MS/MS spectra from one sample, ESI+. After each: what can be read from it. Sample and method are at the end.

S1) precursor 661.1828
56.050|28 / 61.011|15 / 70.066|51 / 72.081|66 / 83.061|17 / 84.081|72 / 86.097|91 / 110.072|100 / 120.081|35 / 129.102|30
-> Small ions: 120.081 C8H10N+, 86.097 C5H12N+, 84.081 C5H10N+, 83.061 C4H7N2+, 72.081 C4H10N+, 70.066 C4H8N+, 56.050 C3H6N+. Possible markers: 120.081 (phenylalanine immonium), 86.097 (leucine or isoleucine immonium), 84.081 (lysine or pipecolate immonium). Retention 2.6 min.

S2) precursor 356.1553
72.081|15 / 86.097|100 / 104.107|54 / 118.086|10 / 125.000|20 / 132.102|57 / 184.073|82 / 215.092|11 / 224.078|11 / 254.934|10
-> Small ions: 118.086 C5H12NO2+, 104.107 C5H14NO+, 86.097 C5H12N+, 72.081 C4H10N+. Possible markers: 104.107 (choline). Retention 0.5 min.

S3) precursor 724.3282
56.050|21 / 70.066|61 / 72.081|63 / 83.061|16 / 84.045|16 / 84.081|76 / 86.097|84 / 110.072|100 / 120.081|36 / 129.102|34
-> Small ions: 120.081 C8H10N+, 86.097 C5H12N+, 84.081 C5H10N+, 84.045 C4H6NO+, 83.061 C4H7N2+, 72.081 C4H10N+, 70.066 C4H8N+, 56.050 C3H6N+. Possible markers: 120.081 (phenylalanine immonium), 84.081 (lysine or pipecolate immonium), 84.045 (glutamate or glutamine fragment). Retention 2.7 min.

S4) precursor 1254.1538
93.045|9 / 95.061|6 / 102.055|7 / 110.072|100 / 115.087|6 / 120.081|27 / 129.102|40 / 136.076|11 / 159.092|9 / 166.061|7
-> Small ions: 159.092 C10H11N2+, 120.081 C8H10N+, 115.087 C5H11N2O+, 102.055 C4H8NO2+, 95.061 C5H7N2+, 93.045 C5H5N2+. Possible markers: 120.081 (phenylalanine immonium). Retention 2.5 min.

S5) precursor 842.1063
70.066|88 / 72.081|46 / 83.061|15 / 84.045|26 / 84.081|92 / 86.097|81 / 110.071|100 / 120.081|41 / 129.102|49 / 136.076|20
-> Small ions: 120.081 C8H10N+, 86.097 C5H12N+, 84.081 C5H10N+, 84.045 C4H6NO+, 83.061 C4H7N2+, 72.081 C4H10N+, 70.066 C4H8N+. Possible markers: 120.081 (phenylalanine immonium), 86.097 (leucine or isoleucine immonium), 84.081 (lysine or pipecolate immonium). Retention 2.4 min.

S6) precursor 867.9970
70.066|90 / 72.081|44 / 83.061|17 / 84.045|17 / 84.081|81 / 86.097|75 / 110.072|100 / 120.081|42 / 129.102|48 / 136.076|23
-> Small ions: 120.081 C8H10N+, 86.097 C5H12N+, 84.081 C5H10N+, 84.045 C4H6NO+, 83.061 C4H7N2+, 72.081 C4H10N+, 70.066 C4H8N+. Possible markers: 120.081 (phenylalanine immonium), 86.097 (leucine or isoleucine immonium), 84.081 (lysine or pipecolate immonium). Retention 2.4 min.

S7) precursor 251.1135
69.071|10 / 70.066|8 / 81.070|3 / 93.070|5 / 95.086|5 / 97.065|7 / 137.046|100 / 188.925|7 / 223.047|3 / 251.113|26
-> Likely formula C11H14N4O3 ([M+H]+, ion C11H15N4O3+). Confidence 0.73. Retention 0.7 min.
Annotated peaks: m/z 69.071 C5H9+; m/z 70.066 C4H8N+; m/z 93.070 C7H9+; m/z 95.086 C7H11+; m/z 97.065 C6H9O+; m/z 137.046 C5H5N4O+; m/z 251.113 C11H15N4O3+ precursor

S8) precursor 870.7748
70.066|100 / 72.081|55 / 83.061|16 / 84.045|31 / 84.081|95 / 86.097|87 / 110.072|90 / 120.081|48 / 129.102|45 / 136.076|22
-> Small ions: 120.081 C8H10N+, 86.097 C5H12N+, 84.081 C5H10N+, 84.045 C4H6NO+, 83.061 C4H7N2+, 72.081 C4H10N+, 70.066 C4H8N+. Possible markers: 120.081 (phenylalanine immonium), 86.097 (leucine or isoleucine immonium), 84.081 (lysine or pipecolate immonium). Retention 2.5 min.

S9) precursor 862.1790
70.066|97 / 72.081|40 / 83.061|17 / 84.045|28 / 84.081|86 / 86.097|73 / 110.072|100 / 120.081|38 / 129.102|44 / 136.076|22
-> Small ions: 120.081 C8H10N+, 86.097 C5H12N+, 84.081 C5H10N+, 84.045 C4H6NO+, 83.061 C4H7N2+, 72.081 C4H10N+, 70.066 C4H8N+. Possible markers: 120.081 (phenylalanine immonium), 86.097 (leucine or isoleucine immonium), 84.081 (lysine or pipecolate immonium). Retention 2.4 min.

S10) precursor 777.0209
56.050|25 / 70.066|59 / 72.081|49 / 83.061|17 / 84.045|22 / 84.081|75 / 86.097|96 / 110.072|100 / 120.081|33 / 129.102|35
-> Small ions: 120.081 C8H10N+, 86.097 C5H12N+, 84.081 C5H10N+, 84.045 C4H6NO+, 83.061 C4H7N2+, 72.081 C4H10N+, 70.066 C4H8N+, 56.050 C3H6N+. Possible markers: 120.081 (phenylalanine immonium), 86.097 (leucine or isoleucine immonium), 84.081 (lysine or pipecolate immonium). Retention 2.5 min.

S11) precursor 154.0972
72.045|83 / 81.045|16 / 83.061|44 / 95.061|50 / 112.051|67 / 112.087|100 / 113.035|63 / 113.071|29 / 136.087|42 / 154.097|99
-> Tentatively N-Acetylhistamine, CC(=O)NCCc1c[nH]cn1 (C7H11N3O, [M+H]+). Confidence 0.61. Retention 5.4 min.
Annotated peaks: m/z 72.045 C3H6NO+ loss of C4H6N2; m/z 81.045 C4H5N2+ loss of C3H7NO; m/z 83.061 C4H7N2+ loss of C3H5NO; m/z 95.061 C5H7N2+ loss of C2H5NO; m/z 112.051 C4H6N3O+ loss of C3H6; m/z 112.087 C5H10N3+ loss of C2H2O; m/z 113.071 C5H9N2O+ loss of C2H3N; m/z 136.087 C7H10N3+ loss of H2O; m/z 154.097 C7H12N3O+ precursor
Ranked candidates for C7H11N3O [M+H]+: N-Acetylhistamine, CC(=O)NCCc1c[nH]cn1 (61%); none of these (39%)

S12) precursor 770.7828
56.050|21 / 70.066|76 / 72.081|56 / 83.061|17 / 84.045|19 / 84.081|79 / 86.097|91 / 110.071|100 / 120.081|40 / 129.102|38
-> Small ions: 120.081 C8H10N+, 86.097 C5H12N+, 84.081 C5H10N+, 84.045 C4H6NO+, 83.061 C4H7N2+, 72.081 C4H10N+, 70.066 C4H8N+, 56.050 C3H6N+. Possible markers: 120.081 (phenylalanine immonium), 84.081 (lysine or pipecolate immonium), 84.045 (glutamate or glutamine fragment). Retention 2.7 min.

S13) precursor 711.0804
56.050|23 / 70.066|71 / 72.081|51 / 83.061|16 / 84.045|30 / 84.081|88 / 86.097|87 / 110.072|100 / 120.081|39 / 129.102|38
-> Small ions: 120.081 C8H10N+, 86.097 C5H12N+, 84.081 C5H10N+, 84.045 C4H6NO+, 83.061 C4H7N2+, 72.081 C4H10N+, 70.066 C4H8N+, 56.050 C3H6N+. Possible markers: 120.081 (phenylalanine immonium), 86.097 (leucine or isoleucine immonium), 84.081 (lysine or pipecolate immonium). Retention 2.5 min.

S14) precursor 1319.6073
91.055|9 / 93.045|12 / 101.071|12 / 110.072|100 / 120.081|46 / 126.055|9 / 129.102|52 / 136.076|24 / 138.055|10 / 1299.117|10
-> Small ions: 120.081 C8H10N+, 101.071 C4H9N2O+, 93.045 C5H5N2+, 91.055 C7H7+. Possible markers: 120.081 (phenylalanine immonium). Retention 2.6 min.

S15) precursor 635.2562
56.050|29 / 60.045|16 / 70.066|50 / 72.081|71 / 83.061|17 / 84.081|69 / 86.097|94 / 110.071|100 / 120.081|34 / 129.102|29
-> Small ions: 120.081 C8H10N+, 86.097 C5H12N+, 84.081 C5H10N+, 83.061 C4H7N2+, 72.081 C4H10N+, 70.066 C4H8N+, 60.045 C2H6NO+, 56.050 C3H6N+. Possible markers: 120.081 (phenylalanine immonium), 86.097 (leucine or isoleucine immonium), 84.081 (lysine or pipecolate immonium). Formula candidates: C32H40N2NaO10+ (93% of fragment height). Retention 2.6 min.

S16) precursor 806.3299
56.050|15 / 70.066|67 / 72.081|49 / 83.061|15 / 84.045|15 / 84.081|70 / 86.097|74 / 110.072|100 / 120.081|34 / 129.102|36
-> Small ions: 120.081 C8H10N+, 86.097 C5H12N+, 84.081 C5H10N+, 84.045 C4H6NO+, 83.061 C4H7N2+, 72.081 C4H10N+, 70.066 C4H8N+, 56.050 C3H6N+. Possible markers: 120.081 (phenylalanine immonium), 84.081 (lysine or pipecolate immonium), 70.066 (proline immonium). Retention 2.8 min.

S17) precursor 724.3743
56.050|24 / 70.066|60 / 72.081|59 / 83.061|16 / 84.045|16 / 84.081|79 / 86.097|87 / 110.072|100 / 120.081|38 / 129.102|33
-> Small ions: 120.081 C8H10N+, 86.097 C5H12N+, 84.081 C5H10N+, 84.045 C4H6NO+, 83.061 C4H7N2+, 72.081 C4H10N+, 70.066 C4H8N+, 56.050 C3H6N+. Possible markers: 120.081 (phenylalanine immonium), 84.081 (lysine or pipecolate immonium), 84.045 (glutamate or glutamine fragment). Retention 2.6 min.

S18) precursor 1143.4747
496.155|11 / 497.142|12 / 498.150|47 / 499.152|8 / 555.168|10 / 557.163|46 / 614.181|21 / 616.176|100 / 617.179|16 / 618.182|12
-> Unassigned. Retention 2.9 min.

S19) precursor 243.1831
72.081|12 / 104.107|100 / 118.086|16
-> Small ions: 118.086 C5H12NO2+, 104.107 C5H14NO+, 72.081 C4H10N+. Possible markers: 104.107 (choline). Retention 0.3 min.

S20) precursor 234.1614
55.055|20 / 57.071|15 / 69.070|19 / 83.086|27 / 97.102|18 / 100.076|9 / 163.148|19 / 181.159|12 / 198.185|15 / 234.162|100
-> Tentative composition C12H25ClNO+. Confidence 0.54. Retention 2.9 min.
Annotated peaks: m/z 55.055 C4H7+; m/z 57.071 C4H9+; m/z 69.070 C5H9+; m/z 83.086 C6H11+; m/z 97.102 C7H13+; m/z 100.076 C5H10NO+; m/z 198.185 C12H24NO+ loss of HCl; m/z 234.162 C12H25ClNO+ precursor
Ranked candidates for C12H24ClNO [M+H]+: 12-chlorododecanamide, NC(=O)CCCCCCCCCCCCl (37%); none of these (63%)

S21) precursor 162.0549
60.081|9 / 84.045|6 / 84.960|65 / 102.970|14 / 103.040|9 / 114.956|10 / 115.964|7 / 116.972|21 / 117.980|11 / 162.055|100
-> Tentative composition C9H8NO2+. May be an in-source fragment. Retention 0.8 min.

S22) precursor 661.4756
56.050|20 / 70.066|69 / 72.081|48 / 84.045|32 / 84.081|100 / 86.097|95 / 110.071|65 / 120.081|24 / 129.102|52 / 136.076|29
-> Small ions: 120.081 C8H10N+, 86.097 C5H12N+, 84.081 C5H10N+, 84.045 C4H6NO+, 72.081 C4H10N+, 70.066 C4H8N+, 56.050 C3H6N+. Possible markers: 120.081 (phenylalanine immonium), 86.097 (leucine or isoleucine immonium), 84.081 (lysine or pipecolate immonium). Retention 2.4 min.

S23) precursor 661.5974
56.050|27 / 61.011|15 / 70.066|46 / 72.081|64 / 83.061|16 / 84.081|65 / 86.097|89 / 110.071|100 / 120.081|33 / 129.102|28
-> Small ions: 120.081 C8H10N+, 86.097 C5H12N+, 84.081 C5H10N+, 83.061 C4H7N2+, 72.081 C4H10N+, 70.066 C4H8N+, 56.050 C3H6N+. Possible markers: 120.081 (phenylalanine immonium), 86.097 (leucine or isoleucine immonium), 84.081 (lysine or pipecolate immonium). Formula candidates: C40H77N4O3+ (92% of fragment height). Retention 2.5 min.

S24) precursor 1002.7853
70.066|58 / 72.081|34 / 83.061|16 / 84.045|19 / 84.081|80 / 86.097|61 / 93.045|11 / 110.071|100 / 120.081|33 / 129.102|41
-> Small ions: 120.081 C8H10N+, 93.045 C5H5N2+, 86.097 C5H12N+, 84.081 C5H10N+, 84.045 C4H6NO+, 83.061 C4H7N2+, 72.081 C4H10N+, 70.066 C4H8N+. Possible markers: 120.081 (phenylalanine immonium), 86.097 (leucine or isoleucine immonium), 84.081 (lysine or pipecolate immonium). Retention 2.6 min.

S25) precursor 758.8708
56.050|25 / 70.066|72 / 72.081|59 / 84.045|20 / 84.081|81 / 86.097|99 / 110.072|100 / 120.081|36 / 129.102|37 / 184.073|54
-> Small ions: 120.081 C8H10N+, 86.097 C5H12N+, 84.081 C5H10N+, 84.045 C4H6NO+, 72.081 C4H10N+, 70.066 C4H8N+, 56.050 C3H6N+. Possible markers: 120.081 (phenylalanine immonium), 84.081 (lysine or pipecolate immonium), 84.045 (glutamate or glutamine fragment). Retention 2.7 min.

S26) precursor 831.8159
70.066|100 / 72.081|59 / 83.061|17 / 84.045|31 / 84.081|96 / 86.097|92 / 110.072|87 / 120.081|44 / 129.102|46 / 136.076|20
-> Small ions: 120.081 C8H10N+, 86.097 C5H12N+, 84.081 C5H10N+, 84.045 C4H6NO+, 83.061 C4H7N2+, 72.081 C4H10N+, 70.066 C4H8N+. Possible markers: 120.081 (phenylalanine immonium), 84.081 (lysine or pipecolate immonium), 84.045 (glutamate or glutamine fragment). Retention 2.6 min.

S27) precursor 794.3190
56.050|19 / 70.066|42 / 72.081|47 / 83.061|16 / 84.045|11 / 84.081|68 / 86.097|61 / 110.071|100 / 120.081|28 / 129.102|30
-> Small ions: 120.081 C8H10N+, 86.097 C5H12N+, 84.081 C5H10N+, 84.045 C4H6NO+, 83.061 C4H7N2+, 72.081 C4H10N+, 70.066 C4H8N+, 56.050 C3H6N+. Possible markers: 120.081 (phenylalanine immonium), 86.097 (leucine or isoleucine immonium), 84.081 (lysine or pipecolate immonium). Retention 2.5 min.

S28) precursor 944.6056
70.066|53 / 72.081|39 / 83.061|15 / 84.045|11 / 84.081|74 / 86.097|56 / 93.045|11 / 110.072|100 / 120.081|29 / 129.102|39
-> Small ions: 120.081 C8H10N+, 93.045 C5H5N2+, 86.097 C5H12N+, 84.081 C5H10N+, 84.045 C4H6NO+, 83.061 C4H7N2+, 72.081 C4H10N+, 70.066 C4H8N+. Possible markers: 120.081 (phenylalanine immonium), 86.097 (leucine or isoleucine immonium), 84.081 (lysine or pipecolate immonium). Retention 2.5 min.

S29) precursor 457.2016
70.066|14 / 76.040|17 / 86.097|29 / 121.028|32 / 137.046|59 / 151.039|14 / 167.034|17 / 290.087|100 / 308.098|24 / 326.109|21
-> Small ions: 86.097 C5H12N+, 76.040 C2H6NO2+, 70.066 C4H8N+. Possible markers: 86.097 (leucine or isoleucine immonium). Retention 0.5 min.

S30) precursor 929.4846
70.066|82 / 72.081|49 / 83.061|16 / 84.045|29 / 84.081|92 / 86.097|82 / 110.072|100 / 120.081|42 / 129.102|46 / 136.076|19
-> Tentative composition C40H80N2NaO16P2+. This ion alone may not settle the call. Confidence 0.51. Retention 2.5 min.
Annotated peaks: m/z 70.066 C4H8N+; m/z 72.081 C4H10N+; m/z 83.061 C4H7N2+; m/z 84.045 C4H6NO+; m/z 84.081 C5H10N+; m/z 86.097 C5H12N+; m/z 120.081 C8H10N+; m/z 129.102 C6H13N2O+; m/z 136.076 C8H10NO+

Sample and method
Sample origin: Golden Syrian hamster
MS platform: Q Exactive Plus
Preparation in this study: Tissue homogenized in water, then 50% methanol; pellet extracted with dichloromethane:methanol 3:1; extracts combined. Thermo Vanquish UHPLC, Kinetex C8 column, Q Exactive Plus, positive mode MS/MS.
Treatment: no antibiotics
Method: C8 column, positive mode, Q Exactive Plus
Material: spleen
Health: uninfected
Title: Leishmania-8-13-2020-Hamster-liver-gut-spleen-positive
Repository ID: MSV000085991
